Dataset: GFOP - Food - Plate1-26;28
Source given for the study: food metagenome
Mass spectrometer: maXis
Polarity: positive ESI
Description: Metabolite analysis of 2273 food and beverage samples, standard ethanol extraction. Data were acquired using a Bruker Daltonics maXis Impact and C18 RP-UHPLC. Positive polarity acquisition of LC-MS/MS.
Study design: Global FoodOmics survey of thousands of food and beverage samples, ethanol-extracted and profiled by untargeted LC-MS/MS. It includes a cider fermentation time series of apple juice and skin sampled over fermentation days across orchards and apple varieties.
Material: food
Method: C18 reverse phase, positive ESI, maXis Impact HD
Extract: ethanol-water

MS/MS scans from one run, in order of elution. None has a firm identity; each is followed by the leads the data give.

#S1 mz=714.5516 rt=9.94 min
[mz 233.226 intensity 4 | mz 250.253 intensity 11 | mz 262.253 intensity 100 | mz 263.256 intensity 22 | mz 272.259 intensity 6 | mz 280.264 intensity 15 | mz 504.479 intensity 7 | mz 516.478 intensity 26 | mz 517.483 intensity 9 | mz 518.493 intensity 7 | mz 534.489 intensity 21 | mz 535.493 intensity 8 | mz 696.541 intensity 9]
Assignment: Tentatively the lipid HexCer 34:2;O3 (C40H75NO9, [M+H]+).
Assigned peaks: 233.226 = C17H29+ | 250.253 = C17H32N+ | 262.253 = C18H32N+ | 272.259 = C16H34NO2+ | 280.264 = C18H34NO+ | 504.479 = C33H62NO2+ | 516.478 = C34H62NO2+ | 518.493 = C34H64NO2+ | 534.489 = C34H64NO3+ | 696.541 = C40H74NO8+ (H2O lost)

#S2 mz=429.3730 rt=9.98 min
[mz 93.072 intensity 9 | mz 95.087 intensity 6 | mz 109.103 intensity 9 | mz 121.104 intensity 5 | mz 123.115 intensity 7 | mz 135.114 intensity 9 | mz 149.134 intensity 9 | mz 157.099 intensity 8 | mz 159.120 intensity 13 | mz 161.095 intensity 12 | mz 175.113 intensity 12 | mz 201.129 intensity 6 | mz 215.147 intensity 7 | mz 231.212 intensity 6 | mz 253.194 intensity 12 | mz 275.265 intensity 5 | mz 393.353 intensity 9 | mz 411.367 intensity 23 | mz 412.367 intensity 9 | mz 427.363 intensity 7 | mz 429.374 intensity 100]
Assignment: The ion is C29H49O2+.

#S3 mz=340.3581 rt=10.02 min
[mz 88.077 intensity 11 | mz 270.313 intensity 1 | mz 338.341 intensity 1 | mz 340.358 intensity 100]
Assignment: The ion is C22H46NO+. A better scan would help confirm this.

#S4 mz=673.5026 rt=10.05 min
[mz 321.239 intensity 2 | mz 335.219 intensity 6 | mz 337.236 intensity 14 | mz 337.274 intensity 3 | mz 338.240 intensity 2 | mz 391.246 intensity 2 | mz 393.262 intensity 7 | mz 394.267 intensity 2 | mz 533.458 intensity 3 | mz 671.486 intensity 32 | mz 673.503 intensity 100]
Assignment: Best ion formula, uncertain: C39H70NaO7+.

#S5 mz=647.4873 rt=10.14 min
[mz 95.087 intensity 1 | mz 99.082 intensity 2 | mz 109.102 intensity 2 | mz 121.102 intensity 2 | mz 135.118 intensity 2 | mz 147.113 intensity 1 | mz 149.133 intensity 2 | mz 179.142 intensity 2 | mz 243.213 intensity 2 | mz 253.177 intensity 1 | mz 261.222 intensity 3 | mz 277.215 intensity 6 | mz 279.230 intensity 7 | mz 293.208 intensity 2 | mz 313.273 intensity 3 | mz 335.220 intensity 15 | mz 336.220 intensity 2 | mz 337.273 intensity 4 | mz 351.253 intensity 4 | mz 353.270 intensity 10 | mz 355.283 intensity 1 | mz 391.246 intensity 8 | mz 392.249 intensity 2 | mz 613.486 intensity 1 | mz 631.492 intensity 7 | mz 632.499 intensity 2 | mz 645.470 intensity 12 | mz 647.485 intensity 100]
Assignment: Best ion formula, uncertain: C37H68NaO7+. A better scan would help confirm this.
Assigned peaks: 95.087 = C7H11+ | 109.102 = C8H13+ | 121.102 = C9H13+ | 135.118 = C10H15+ | 149.133 = C11H17+ | 253.177 = C13H26NaO3+ | 261.222 = C18H29O+ | 277.215 = C16H30NaO2+ | 279.230 = C16H32NaO2+ | 293.208 = C16H30NaO3+ | 335.220 = C18H32NaO4+ | 337.273 = C19H38NaO3+ | 351.253 = C21H35O4+ | 353.270 = C21H37O4+ | 355.283 = C19H40NaO4+ | 391.246 = C21H36NaO5+ | 647.485 = C37H68NaO7+ (precursor)

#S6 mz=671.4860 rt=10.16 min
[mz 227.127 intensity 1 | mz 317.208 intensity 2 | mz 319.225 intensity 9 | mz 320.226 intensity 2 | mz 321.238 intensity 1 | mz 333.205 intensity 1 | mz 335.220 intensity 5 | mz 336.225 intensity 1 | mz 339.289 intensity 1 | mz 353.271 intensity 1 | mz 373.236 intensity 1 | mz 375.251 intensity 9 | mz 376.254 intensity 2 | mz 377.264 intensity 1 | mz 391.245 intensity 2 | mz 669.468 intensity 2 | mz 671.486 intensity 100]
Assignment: Best ion formula, uncertain: C39H68NaO7+.
Assigned peaks: 227.127 = C10H20NaO4+ | 319.225 = C18H32NaO3+ | 333.205 = C18H30NaO4+ | 335.220 = C18H32NaO4+ | 339.289 = C21H39O3+ | 373.236 = C21H34NaO4+ | 375.251 = C21H36NaO4+ | 391.245 = C21H36NaO5+ | 671.486 = C39H68NaO7+ (precursor)

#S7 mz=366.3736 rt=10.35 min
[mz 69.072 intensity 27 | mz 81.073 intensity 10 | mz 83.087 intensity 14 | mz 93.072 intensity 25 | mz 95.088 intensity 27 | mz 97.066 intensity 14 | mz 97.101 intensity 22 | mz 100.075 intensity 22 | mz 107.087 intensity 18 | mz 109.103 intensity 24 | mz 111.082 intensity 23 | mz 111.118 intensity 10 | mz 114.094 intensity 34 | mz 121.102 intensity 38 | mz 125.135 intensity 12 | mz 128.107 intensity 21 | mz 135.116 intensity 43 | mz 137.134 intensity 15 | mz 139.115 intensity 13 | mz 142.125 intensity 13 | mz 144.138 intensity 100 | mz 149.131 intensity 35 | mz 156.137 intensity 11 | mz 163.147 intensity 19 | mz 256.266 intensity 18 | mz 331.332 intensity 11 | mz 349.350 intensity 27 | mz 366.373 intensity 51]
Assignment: The ion is C24H48NO+. A better scan would help confirm this.

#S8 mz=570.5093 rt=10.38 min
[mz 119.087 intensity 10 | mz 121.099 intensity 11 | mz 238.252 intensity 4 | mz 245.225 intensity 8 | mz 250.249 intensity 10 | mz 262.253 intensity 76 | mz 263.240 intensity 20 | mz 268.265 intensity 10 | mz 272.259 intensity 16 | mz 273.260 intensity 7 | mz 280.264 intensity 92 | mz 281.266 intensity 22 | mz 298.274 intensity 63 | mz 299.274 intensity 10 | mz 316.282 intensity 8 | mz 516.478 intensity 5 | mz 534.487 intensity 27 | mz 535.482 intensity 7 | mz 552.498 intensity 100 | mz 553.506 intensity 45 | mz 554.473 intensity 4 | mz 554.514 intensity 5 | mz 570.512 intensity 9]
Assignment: Ion C34H68NO5+, likely [M+H]+ of C34H67NO5; structure open.
Assigned peaks: 262.253 = C18H32N+ | 268.265 = C17H34NO+ | 272.259 = C16H34NO2+ | 280.264 = C18H34NO+ | 298.274 = C18H36NO2+ | 516.478 = C34H62NO2+ (3 H2O lost) | 534.487 = C34H64NO3+ (2 H2O lost) | 552.498 = C34H66NO4+ (H2O lost) | 570.512 = C34H68NO5+ (precursor)

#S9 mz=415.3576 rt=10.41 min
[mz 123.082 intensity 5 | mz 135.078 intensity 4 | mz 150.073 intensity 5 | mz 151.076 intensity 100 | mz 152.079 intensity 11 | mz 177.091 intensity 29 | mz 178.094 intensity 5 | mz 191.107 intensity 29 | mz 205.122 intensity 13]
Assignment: Best ion formula, uncertain: C28H47O2+. Class: Prenol lipids.
Possible structures for C28H46O2 [M+H]+ (probability): CC(C)=CCCC(C)CCCC(C)CCCC1(C)CCc2cc(O)c(C)c(C)c2O1, p=0.28 | CC(C)=CCCC(C)CCCC(C)CCCC1(C)CCc2c(C)c(O)cc(C)c2O1, p=0.13 | none of these, p=0.59
Assigned peaks: 123.082 = C8H11O+ | 151.076 = C9H11O2+ | 177.091 = C11H13O2+ | 191.107 = C12H15O2+ | 205.122 = C13H17O2+

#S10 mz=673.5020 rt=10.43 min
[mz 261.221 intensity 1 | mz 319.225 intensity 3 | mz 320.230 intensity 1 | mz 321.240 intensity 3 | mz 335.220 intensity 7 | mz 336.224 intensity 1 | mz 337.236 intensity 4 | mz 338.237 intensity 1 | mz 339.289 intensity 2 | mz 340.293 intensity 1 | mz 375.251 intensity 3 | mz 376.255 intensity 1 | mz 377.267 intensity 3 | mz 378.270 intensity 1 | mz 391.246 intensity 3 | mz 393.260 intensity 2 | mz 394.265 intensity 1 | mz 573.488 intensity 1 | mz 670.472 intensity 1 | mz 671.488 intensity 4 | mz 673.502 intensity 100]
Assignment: Best ion formula, uncertain: C39H70NaO7+. This ion alone may not settle the call.
Assigned peaks: 319.225 = C18H32NaO3+ | 321.240 = C18H34NaO3+ | 335.220 = C18H32NaO4+ | 337.236 = C18H34NaO4+ | 339.289 = C19H40NaO3+ | 375.251 = C21H36NaO4+ | 377.267 = C21H38NaO4+ | 391.246 = C21H36NaO5+ | 673.502 = C39H70NaO7+ (precursor)

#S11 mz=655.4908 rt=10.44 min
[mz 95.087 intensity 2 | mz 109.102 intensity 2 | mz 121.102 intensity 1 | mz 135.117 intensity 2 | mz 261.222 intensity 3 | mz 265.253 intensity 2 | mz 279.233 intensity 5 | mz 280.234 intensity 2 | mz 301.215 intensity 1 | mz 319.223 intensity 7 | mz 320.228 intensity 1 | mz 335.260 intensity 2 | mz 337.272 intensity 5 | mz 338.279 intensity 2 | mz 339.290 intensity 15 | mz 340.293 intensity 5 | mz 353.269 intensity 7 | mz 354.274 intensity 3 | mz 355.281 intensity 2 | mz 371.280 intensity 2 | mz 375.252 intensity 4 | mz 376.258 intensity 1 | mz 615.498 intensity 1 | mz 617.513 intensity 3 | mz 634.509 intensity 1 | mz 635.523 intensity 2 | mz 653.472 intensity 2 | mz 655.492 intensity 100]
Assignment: Ion C39H68NaO6+, likely [M+Na]+ of C39H68O6; structure open.
Assigned peaks: 109.102 = C8H13+ | 121.102 = C9H13+ | 135.117 = C10H15+ | 261.222 = C18H29O+ | 265.253 = C18H33O+ | 279.233 = C18H31O2+ | 301.215 = C18H30NaO2+ | 337.272 = C19H38NaO3+ | 339.290 = C21H39O3+ | 353.269 = C21H37O4+ | 371.280 = C21H39O5+ | 375.252 = C21H36NaO4+ | 655.492 = C39H68NaO6+ (precursor)

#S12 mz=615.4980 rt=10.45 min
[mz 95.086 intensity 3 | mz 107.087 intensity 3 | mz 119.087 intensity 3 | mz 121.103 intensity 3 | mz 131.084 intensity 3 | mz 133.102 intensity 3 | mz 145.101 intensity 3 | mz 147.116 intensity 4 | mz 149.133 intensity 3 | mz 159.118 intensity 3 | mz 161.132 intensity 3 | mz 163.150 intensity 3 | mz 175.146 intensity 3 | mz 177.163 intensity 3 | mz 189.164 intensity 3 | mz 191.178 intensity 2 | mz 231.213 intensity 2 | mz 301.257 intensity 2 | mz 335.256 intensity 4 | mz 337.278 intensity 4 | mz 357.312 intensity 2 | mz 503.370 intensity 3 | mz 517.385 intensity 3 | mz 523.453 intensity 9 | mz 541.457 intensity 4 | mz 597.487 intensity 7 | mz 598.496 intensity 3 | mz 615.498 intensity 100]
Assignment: Best ion formula, uncertain: C39H67O5+. A better scan would help confirm this.

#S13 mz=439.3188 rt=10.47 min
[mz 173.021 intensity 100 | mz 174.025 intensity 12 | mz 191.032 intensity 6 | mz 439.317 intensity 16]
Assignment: Ion C27H44NaO3+, likely [M+Na]+ of C27H44O3; structure open. This ion alone may not settle the call.
Assigned peaks: 173.021 = C8H6NaO3+ | 439.317 = C27H44NaO3+ (precursor)

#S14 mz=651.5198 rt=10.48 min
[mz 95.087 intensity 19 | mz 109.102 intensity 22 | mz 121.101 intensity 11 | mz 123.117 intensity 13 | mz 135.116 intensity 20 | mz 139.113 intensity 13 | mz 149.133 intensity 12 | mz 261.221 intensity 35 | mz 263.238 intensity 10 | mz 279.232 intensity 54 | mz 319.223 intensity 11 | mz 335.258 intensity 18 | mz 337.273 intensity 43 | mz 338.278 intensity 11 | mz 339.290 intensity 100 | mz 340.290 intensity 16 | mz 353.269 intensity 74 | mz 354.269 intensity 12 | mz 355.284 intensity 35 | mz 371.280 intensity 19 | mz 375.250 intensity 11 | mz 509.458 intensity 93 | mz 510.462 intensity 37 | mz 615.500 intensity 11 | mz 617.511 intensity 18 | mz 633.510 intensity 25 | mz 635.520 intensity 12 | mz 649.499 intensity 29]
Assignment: Best ion formula, uncertain: C39H71O7+.
Assigned peaks: 95.087 = C7H11+ | 109.102 = C8H13+ | 121.101 = C9H13+ | 123.117 = C9H15+ | 135.116 = C10H15+ | 149.133 = C11H17+ | 261.221 = C18H29O+ | 263.238 = C18H31O+ | 279.232 = C18H31O2+ | 335.258 = C21H35O3+ | 339.290 = C21H39O3+ | 353.269 = C21H37O4+ | 371.280 = C21H39O5+ | 509.458 = C32H61O4+ | 615.500 = C39H67O5+ (2 H2O lost) | 633.510 = C39H69O6+ (H2O lost)

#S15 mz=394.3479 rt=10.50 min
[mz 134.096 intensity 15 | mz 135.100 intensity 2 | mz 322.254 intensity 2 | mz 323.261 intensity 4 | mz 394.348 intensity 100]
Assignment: Best ion formula, uncertain: C28H44N+. A better scan would help confirm this.
Possible structures for C28H43N [M+H]+ (probability): DODPA, CC(C)(C)CC(C)(C)c1ccc(Nc2ccc(C(C)(C)CC(C)(C)C)cc2)cc1, p=0.38 | CCCCCC(C)(C)c1ccc(Nc2ccc(C(C)(C)CCCCC)cc2)cc1, p=0.13 | CCC(C)(C)C(C)(C)c1ccc(Nc2ccc(C(C)(C)C(C)(C)CC)cc2)cc1, p=0.06 | CC(C)CCC(C)(C)c1ccc(Nc2ccc(C(C)(C)CC(C)(C)C)cc2)cc1, p=0.03 | none of these, p=0.40
Assigned peaks: 134.096 = C9H12N+ | 322.254 = C23H32N+ (C5H12 lost) | 323.261 = C23H33N+• | 394.348 = C28H44N+ (precursor)

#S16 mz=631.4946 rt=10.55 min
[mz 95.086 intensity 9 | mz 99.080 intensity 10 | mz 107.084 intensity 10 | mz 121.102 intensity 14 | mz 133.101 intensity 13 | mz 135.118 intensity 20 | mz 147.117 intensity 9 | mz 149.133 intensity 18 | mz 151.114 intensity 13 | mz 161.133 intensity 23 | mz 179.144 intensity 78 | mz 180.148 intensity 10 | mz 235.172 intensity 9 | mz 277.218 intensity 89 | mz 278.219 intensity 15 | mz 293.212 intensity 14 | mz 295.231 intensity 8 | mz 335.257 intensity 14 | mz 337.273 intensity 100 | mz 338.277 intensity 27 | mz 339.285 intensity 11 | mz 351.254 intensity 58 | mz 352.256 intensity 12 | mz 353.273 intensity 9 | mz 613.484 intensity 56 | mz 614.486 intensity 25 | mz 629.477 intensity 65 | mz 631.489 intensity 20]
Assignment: Best ion formula, uncertain: C39H67O6+.
Assigned peaks: 95.086 = C7H11+ | 99.080 = C6H11O+ | 121.102 = C9H13+ | 133.101 = C10H13+ | 147.117 = C11H15+ | 149.133 = C11H17+ | 161.133 = C12H17+ | 179.144 = C12H19O+ | 277.218 = C18H29O2+ | 293.212 = C18H29O3+ | 337.273 = C21H37O3+ | 351.254 = C21H35O4+ | 613.484 = C39H65O5+ (H2O lost) | 631.489 = C39H67O6+ (precursor)

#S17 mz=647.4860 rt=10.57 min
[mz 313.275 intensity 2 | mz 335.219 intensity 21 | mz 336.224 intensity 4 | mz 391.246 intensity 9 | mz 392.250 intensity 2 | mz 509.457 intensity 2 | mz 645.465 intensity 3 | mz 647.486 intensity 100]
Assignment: Ion C37H68NaO7+, likely [M+Na]+ of C37H68O7; structure open.
Assigned peaks: 313.275 = C19H37O3+ | 335.219 = C18H32NaO4+ | 391.246 = C21H36NaO5+ | 647.486 = C37H68NaO7+ (precursor)

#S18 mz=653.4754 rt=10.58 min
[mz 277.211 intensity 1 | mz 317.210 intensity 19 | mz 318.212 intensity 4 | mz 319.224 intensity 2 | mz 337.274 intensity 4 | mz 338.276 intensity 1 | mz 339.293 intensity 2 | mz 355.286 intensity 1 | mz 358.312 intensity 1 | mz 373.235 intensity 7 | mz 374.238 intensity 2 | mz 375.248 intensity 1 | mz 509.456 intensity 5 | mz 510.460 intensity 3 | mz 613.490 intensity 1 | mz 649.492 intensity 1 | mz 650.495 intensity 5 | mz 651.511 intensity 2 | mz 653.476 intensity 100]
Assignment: Best ion formula, uncertain: C39H66NaO6+.
Assigned peaks: 317.210 = C18H30NaO3+ | 337.274 = C21H37O3+ | 355.286 = C21H39O4+ | 373.235 = C21H34NaO4+ | 653.476 = C39H66NaO6+ (precursor)

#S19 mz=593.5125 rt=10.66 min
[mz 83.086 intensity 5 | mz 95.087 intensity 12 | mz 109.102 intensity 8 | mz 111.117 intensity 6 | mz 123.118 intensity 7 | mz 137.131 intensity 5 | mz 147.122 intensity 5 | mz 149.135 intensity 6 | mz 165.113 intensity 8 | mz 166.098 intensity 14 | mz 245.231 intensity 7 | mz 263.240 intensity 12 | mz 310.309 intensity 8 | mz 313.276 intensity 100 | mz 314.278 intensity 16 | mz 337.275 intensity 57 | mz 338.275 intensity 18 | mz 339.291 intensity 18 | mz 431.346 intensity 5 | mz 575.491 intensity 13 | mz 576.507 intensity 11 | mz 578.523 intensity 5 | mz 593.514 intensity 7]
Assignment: By mass alone: 166.098 C8H12N3O+, 111.117 C8H15+, 109.102 C8H13+, 83.086 C6H11+.
